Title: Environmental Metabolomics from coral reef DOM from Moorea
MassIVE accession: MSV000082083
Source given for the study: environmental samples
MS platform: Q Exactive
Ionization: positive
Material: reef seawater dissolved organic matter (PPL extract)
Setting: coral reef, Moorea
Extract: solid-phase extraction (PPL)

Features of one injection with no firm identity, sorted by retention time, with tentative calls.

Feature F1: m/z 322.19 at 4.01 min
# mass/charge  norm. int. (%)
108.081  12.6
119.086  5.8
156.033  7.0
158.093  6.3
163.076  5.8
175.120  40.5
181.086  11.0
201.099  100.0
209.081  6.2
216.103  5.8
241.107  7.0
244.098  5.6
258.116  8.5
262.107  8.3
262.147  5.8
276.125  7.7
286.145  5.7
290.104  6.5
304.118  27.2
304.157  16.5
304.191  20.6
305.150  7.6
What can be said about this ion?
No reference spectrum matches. Formula: undetermined. By mass alone: 119.086 C9H11+, 108.081 C7H10N+.

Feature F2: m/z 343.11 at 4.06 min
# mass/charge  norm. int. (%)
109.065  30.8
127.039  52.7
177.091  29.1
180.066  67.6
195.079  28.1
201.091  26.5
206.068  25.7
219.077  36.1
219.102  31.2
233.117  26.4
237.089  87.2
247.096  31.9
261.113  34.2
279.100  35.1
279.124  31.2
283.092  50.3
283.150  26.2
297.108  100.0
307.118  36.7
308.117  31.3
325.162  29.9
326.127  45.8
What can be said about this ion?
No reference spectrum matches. Formula: undetermined. By mass alone: 127.039 C6H7O3+, 109.065 C7H9O+.

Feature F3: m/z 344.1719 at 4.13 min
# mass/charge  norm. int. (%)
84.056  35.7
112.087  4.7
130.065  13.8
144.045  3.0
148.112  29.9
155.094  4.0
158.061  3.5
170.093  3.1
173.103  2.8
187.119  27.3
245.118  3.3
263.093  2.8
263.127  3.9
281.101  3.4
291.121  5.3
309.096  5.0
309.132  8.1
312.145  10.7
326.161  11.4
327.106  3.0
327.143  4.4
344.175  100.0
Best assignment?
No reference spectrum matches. Formula: undetermined. By mass alone: 148.112 C10H14N+, 130.065 C9H8N+, 112.087 C5H10N3+, 84.056 C3H6N3+.
